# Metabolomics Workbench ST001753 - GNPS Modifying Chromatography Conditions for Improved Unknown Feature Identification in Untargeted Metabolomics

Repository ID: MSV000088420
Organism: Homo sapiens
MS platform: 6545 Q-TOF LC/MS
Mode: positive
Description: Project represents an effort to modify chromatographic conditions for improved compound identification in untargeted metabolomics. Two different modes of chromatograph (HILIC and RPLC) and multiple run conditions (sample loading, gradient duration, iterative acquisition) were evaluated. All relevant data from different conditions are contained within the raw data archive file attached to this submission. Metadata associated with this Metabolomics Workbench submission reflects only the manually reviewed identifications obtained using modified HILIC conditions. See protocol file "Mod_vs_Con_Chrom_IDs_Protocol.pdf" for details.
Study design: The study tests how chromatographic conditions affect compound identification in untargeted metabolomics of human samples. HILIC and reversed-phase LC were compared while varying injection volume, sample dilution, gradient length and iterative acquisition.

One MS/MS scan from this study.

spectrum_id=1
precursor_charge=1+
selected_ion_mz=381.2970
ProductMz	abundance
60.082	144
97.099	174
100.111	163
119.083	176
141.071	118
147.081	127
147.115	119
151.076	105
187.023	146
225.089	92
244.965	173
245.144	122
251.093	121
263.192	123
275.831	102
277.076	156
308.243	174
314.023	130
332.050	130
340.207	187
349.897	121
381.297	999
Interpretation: Small ions: 100.111 C6H14N+.
